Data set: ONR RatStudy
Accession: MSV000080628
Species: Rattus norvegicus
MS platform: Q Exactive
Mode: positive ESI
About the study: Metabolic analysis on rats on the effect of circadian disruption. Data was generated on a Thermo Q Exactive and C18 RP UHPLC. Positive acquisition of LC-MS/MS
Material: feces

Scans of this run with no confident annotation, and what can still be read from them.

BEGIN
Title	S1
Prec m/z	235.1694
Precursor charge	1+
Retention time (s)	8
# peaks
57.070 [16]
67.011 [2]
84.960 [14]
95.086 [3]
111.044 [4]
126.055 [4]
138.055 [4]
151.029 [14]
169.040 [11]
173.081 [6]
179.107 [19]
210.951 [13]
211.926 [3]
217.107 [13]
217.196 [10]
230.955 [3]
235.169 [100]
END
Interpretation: Tentatively 3,5-Ditert-butyl-4-hydroxybenzaldehyde, CC(C)(C)c1cc(C=O)cc(C(C)(C)C)c1O (C15H22O2, [M+H]+).

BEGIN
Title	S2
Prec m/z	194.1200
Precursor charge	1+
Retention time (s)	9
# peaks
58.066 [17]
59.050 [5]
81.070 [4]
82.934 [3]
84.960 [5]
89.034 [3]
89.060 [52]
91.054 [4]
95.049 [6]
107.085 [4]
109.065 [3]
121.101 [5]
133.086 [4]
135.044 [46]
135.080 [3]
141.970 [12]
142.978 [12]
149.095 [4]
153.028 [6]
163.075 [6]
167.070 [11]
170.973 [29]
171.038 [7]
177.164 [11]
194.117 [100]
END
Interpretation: Ion C11H16NO2+, likely [M+H]+ of C11H15NO2; structure open.
Assigned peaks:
  58.066 C3H8N+
  59.050 C3H7O+
  81.070 C6H9+
  91.054 C7H7+
  95.049 C6H7O+
  107.085 C8H11+
  109.065 C7H9O+
  121.101 C9H13+
  135.044 C8H7O2+
  135.080 C9H11O+
  163.075 C10H11O2+
  194.117 C11H16NO2+ precursor

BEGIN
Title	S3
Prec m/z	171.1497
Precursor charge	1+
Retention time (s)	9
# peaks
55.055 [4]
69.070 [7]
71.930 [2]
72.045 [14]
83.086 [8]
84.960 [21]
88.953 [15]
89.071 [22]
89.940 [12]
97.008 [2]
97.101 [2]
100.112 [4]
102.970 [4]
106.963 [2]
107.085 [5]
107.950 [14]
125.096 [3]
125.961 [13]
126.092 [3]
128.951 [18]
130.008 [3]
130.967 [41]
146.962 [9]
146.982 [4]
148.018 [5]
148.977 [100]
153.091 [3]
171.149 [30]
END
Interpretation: Tentative composition C9H19N2O+. Much of the strong signal is not assigned to this ion.

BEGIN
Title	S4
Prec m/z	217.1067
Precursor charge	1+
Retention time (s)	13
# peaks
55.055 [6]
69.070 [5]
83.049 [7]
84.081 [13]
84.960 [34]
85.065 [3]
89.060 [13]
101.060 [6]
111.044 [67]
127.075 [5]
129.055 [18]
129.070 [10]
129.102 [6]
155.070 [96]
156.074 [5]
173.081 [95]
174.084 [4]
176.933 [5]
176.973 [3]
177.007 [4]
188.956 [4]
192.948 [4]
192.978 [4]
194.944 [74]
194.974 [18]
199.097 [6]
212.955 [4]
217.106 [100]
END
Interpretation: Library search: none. Formula: undetermined. Small ions: 89.060 C4H9O2+, 84.081 C5H10N+, 55.055 C4H7+.

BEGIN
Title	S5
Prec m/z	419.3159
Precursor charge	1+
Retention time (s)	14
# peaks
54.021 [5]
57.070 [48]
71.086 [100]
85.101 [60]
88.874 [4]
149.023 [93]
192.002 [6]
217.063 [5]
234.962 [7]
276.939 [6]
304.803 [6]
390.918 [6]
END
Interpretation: Ion C26H43O4+, likely [M+H]+ of C26H42O4; structure open.
Assigned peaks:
  57.070 C4H9+
  71.086 C5H11+
  85.101 C6H13+
  149.023 C8H5O3+
Chance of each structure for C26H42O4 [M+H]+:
  Diisononyl phthalate, CC(C)CCCCCCOC(=O)c1ccccc1C(=O)OCCCCCCC(C)C: 0.30
  Bis(3,5,5-trimethylhexyl) phthalate, CC(CCOC(=O)c1ccccc1C(=O)OCCC(C)CC(C)(C)C)CC(C)(C)C: 0.05
  bis(2,4-dimethylheptyl) benzene-1,2-dicarboxylate, CCCC(C)CC(C)COC(=O)c1ccccc1C(=O)OCC(C)CC(C)CCC: 0.03
  other: 0.62

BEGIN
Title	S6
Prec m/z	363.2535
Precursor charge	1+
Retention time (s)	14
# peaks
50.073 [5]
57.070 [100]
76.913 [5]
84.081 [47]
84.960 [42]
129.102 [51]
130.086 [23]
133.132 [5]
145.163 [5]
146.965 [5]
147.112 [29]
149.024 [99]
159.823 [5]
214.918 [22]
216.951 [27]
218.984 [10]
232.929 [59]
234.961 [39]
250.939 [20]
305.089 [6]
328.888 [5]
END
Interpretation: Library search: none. Formula: undetermined. Small ions: 147.112 C6H15N2O2+, 84.081 C5H10N+, 57.070 C4H9+.

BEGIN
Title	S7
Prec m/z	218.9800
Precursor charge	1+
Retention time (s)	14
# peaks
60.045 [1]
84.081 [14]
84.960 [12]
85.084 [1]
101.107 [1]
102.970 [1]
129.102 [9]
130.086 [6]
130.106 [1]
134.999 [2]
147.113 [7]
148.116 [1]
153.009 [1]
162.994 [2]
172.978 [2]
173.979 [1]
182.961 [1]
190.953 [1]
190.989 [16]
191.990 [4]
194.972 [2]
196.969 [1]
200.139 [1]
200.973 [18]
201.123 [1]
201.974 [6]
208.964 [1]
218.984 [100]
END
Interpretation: Reads as inorganic or metal-containing ion. This scan alone may not settle the call.

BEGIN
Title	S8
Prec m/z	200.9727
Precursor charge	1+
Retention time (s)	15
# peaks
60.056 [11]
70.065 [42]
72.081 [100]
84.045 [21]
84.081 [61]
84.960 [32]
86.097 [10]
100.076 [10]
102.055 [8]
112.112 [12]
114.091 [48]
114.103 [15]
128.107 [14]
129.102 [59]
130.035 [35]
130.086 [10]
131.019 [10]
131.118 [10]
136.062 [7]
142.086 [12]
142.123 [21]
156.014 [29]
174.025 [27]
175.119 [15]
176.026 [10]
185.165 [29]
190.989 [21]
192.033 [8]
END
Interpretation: Tentative composition C7H2N2NaO2S+. This ion alone may not settle the call. Much of the strong signal is not assigned to this ion.

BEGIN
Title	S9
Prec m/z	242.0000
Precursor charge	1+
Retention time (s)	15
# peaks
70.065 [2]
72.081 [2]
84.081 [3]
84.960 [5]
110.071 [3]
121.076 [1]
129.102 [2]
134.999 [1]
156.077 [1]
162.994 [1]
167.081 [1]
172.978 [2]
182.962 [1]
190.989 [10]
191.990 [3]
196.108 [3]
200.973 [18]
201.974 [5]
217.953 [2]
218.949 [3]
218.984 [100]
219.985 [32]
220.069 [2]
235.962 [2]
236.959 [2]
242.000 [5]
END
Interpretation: Reads as inorganic or metal-containing ion.

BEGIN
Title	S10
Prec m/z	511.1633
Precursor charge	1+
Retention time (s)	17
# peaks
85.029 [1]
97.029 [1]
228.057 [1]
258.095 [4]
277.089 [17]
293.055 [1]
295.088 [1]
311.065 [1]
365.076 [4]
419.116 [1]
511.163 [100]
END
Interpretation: Tentative composition C18H32NaO15+.
Assigned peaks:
  85.029 C4H5O2+
  277.089 C9H18NaO8+
  419.116 C15H24NaO12+
  511.163 C18H32NaO15+ precursor

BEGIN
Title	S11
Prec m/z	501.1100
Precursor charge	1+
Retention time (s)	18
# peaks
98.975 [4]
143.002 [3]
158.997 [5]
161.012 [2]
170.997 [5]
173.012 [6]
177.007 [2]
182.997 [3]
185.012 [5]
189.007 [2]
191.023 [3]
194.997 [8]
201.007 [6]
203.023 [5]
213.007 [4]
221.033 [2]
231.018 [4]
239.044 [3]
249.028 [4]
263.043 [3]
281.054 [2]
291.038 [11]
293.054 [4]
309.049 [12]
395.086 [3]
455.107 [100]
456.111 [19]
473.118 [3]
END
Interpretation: Reads as metal adduct ion.

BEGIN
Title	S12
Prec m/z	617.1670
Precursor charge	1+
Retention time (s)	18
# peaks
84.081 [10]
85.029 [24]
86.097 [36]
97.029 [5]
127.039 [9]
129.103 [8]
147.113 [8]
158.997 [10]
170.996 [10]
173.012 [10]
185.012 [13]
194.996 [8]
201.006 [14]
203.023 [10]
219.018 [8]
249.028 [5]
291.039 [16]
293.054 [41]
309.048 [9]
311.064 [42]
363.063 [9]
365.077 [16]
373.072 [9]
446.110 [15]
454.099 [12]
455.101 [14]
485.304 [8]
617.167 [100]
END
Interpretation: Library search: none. Formula: undetermined. Small ions: 129.103 C6H13N2O+, 86.097 C5H12N+, 85.029 C4H5O2+, 84.081 C5H10N+.

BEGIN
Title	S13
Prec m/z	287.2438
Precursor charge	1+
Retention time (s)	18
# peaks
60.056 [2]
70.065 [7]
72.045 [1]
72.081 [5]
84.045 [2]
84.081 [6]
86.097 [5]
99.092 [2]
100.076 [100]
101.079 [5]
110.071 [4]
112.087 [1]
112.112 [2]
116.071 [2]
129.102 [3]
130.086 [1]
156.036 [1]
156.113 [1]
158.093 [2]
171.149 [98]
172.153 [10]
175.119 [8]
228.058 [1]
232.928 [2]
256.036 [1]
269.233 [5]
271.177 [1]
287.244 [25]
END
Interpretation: Likely N1,N12-Diacetylspermine, CC(=O)NCCCNCCCCNCCCNC(C)=O (C14H30N4O2, [M+H]+). Class: Carboximidic acids and derivatives.
Assigned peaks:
  70.065 C4H8N+
  72.081 C4H10N+
  84.081 C5H10N+
  86.097 C5H12N+
  100.076 C5H10NO+
  110.071 C5H8N3+
  171.149 C9H19N2O+
  175.119 C6H15N4O2+
  269.233 C14H29N4O+
  287.244 C14H31N4O2+ precursor
Chance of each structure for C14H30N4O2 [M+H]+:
  N1,N12-Diacetylspermine, CC(=O)NCCCNCCCCNCCCNC(C)=O: 0.73
  other: 0.27

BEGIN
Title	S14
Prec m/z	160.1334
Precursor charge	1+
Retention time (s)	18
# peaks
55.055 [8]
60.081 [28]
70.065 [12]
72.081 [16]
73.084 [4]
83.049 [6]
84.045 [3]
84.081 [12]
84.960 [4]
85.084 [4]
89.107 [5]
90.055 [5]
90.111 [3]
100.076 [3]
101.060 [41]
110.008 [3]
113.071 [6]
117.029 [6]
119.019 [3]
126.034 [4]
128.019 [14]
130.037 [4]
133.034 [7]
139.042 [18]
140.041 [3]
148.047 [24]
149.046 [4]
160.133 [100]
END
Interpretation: Tentative composition C8H18NO2+. This scan alone may not settle the call.
Assigned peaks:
  55.055 C4H7+
  60.081 C3H10N+
  70.065 C4H8N+
  72.081 C4H10N+
  83.049 C5H7O+
  84.045 C4H6NO+
  84.081 C5H10N+
  90.055 C3H8NO2+
  100.076 C5H10NO+
  101.060 C5H9O2+
  160.133 C8H18NO2+ precursor

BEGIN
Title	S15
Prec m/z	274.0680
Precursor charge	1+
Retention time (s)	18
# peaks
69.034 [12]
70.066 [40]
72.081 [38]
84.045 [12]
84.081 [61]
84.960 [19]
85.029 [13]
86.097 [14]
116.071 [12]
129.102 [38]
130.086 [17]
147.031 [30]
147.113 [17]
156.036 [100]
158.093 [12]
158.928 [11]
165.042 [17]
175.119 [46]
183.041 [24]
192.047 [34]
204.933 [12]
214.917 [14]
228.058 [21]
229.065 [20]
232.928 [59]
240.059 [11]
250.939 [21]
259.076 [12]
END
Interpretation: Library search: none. Formula: undetermined. Small ions: 116.071 C5H10NO2+, 86.097 C5H12N+, 85.029 C4H5O2+, 84.081 C5H10N+, 84.045 C4H6NO+, 72.081 C4H10N+, 70.066 C4H8N+, 69.034 C4H5O+.
